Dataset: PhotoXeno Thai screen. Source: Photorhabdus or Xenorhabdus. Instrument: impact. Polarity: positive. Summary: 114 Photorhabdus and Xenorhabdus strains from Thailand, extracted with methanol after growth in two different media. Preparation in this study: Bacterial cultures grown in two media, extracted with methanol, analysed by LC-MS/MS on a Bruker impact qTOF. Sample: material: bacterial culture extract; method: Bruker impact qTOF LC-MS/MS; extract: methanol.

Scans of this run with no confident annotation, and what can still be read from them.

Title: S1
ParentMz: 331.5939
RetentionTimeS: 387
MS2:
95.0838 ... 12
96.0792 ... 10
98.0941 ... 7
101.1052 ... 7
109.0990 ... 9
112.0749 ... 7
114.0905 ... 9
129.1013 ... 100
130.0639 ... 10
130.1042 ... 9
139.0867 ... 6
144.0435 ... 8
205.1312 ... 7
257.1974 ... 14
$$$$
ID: Low-mass fragments fit 101.1052 C5H13N2+, 98.0941 C6H12N+.

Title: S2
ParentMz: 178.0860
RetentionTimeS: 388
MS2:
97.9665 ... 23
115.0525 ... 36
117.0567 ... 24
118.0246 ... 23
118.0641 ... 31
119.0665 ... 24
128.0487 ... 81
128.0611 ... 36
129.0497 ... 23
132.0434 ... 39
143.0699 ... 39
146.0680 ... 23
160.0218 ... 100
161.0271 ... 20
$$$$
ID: Tentative composition C10H12NO2+. Much of the strong signal is not assigned to this ion.

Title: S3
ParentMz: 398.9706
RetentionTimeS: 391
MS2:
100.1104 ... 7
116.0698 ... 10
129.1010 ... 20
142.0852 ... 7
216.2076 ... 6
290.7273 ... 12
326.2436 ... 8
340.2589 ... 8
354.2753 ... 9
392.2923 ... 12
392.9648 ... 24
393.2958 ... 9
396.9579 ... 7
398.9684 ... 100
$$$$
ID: Low-mass fragments fit 116.0698 C5H10NO2+, 100.1104 C6H14N+.
